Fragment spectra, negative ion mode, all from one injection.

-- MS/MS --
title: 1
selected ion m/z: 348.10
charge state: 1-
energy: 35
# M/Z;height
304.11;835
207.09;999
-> [M-H]- of C16H19N3O4S; a weak lead is Ampicillin, CC1(C)SC2C(NC(=O)C(N)c3ccccc3)C(=O)N2C1C(=O)O or something close to it. A better scan would help confirm this. Confidence 0.54. RT = 23.6 min.
Ranked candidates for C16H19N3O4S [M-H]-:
- 0.54 Ampicillin, CC1(C)SC2C(NC(=O)C(N)c3ccccc3)C(=O)N2C1C(=O)O
- 0.03 Penicillin T, CC1(C)SC2C(NC(=O)Cc3ccc(N)cc3)C(=O)N2C1C(=O)O
- 0.43 something else

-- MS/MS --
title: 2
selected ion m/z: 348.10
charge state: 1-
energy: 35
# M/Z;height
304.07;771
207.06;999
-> [M-H]- of C16H19N3O4S; a weak lead is Ampicillin, CC1(C)SC2C(NC(=O)C(N)c3ccccc3)C(=O)N2C1C(=O)O or something close to it. A better scan would help confirm this. Confidence 0.54. RT = 23.7 min.
Ranked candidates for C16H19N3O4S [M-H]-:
- 0.54 Ampicillin, CC1(C)SC2C(NC(=O)C(N)c3ccccc3)C(=O)N2C1C(=O)O
- 0.03 Penicillin T, CC1(C)SC2C(NC(=O)Cc3ccc(N)cc3)C(=O)N2C1C(=O)O
- 0.43 something else

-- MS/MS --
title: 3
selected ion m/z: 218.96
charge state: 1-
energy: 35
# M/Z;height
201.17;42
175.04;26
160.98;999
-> Ion formula probably C8H5Cl2O3-. A better scan would help confirm this. RT = 23.5 min

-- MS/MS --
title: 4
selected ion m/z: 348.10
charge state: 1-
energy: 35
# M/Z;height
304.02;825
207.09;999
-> [M-H]- of C16H19N3O4S; a weak lead is Ampicillin, CC1(C)SC2C(NC(=O)C(N)c3ccccc3)C(=O)N2C1C(=O)O or something close to it. A better scan would help confirm this. Confidence 0.54. RT = 23.6 min.
Ranked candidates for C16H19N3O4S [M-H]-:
- 0.54 Ampicillin, CC1(C)SC2C(NC(=O)C(N)c3ccccc3)C(=O)N2C1C(=O)O
- 0.03 Penicillin T, CC1(C)SC2C(NC(=O)Cc3ccc(N)cc3)C(=O)N2C1C(=O)O
- 0.43 something else

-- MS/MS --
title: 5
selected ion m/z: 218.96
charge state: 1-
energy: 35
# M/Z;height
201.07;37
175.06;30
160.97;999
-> Ion formula probably C8H5Cl2O3-. A better scan would help confirm this. RT = 23.6 min

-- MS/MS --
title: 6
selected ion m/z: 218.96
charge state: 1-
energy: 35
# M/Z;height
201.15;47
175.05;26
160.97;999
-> Ion formula C8H5Cl2O3-; adduct and structure open. A better scan would help confirm this. RT = 23.7 min

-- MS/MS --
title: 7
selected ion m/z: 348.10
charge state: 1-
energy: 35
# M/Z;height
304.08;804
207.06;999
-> [M-H]- of C16H19N3O4S; a weak lead is Ampicillin, CC1(C)SC2C(NC(=O)C(N)c3ccccc3)C(=O)N2C1C(=O)O or something close to it. A better scan would help confirm this. Confidence 0.54. RT = 23.7 min.
Ranked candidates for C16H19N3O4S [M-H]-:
- 0.54 Ampicillin, CC1(C)SC2C(NC(=O)C(N)c3ccccc3)C(=O)N2C1C(=O)O
- 0.03 Penicillin T, CC1(C)SC2C(NC(=O)Cc3ccc(N)cc3)C(=O)N2C1C(=O)O
- 0.43 something else

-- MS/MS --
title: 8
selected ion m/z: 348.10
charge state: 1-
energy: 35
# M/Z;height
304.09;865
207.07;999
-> [M-H]- of C16H19N3O4S; a weak lead is Ampicillin, CC1(C)SC2C(NC(=O)C(N)c3ccccc3)C(=O)N2C1C(=O)O or something close to it. A better scan would help confirm this. Confidence 0.54. RT = 23.6 min.
Ranked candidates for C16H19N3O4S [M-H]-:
- 0.54 Ampicillin, CC1(C)SC2C(NC(=O)C(N)c3ccccc3)C(=O)N2C1C(=O)O
- 0.03 Penicillin T, CC1(C)SC2C(NC(=O)Cc3ccc(N)cc3)C(=O)N2C1C(=O)O
- 0.43 something else

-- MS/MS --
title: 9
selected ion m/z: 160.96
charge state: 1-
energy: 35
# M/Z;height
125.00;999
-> Ion formula C6H3Cl2O-; adduct and structure open. May be an in-source fragment. RT = 23.7 min

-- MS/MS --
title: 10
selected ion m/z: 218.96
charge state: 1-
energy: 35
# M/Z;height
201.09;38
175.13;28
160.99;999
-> Ion formula probably C8H5Cl2O3-. A better scan would help confirm this. RT = 23.6 min

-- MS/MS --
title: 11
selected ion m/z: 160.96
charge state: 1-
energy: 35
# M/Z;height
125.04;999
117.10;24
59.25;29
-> Ion formula probably C6H3Cl2O-. May be an in-source fragment. RT = 23.6 min

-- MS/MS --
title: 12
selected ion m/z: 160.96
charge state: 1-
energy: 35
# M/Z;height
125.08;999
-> Ion formula probably C6H3Cl2O-. May be an in-source fragment. RT = 23.7 min

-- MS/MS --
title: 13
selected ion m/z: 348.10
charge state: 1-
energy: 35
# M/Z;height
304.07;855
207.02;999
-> [M-H]- of C16H19N3O4S; a weak lead is Ampicillin, CC1(C)SC2C(NC(=O)C(N)c3ccccc3)C(=O)N2C1C(=O)O or something close to it. A better scan would help confirm this. Confidence 0.54. RT = 23.6 min.
Ranked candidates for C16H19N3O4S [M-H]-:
- 0.54 Ampicillin, CC1(C)SC2C(NC(=O)C(N)c3ccccc3)C(=O)N2C1C(=O)O
- 0.03 Penicillin T, CC1(C)SC2C(NC(=O)Cc3ccc(N)cc3)C(=O)N2C1C(=O)O
- 0.43 something else

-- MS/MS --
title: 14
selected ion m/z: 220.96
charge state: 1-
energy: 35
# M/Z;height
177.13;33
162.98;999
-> Ion formula probably C8H5Cl2O3-. What was isolated is the M+2 isotope of that ion. RT = 23.6 min

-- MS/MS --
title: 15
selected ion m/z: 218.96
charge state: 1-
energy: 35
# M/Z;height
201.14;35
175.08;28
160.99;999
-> Ion formula probably C8H5Cl2O3-. A better scan would help confirm this. RT = 23.6 min

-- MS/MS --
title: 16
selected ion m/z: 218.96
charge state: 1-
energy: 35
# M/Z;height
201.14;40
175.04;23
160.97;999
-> Reads as inorganic or metal-containing ion. Confidence 0.80. RT = 23.7 min

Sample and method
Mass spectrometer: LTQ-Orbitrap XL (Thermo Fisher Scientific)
Run details: a blank or control run
Study: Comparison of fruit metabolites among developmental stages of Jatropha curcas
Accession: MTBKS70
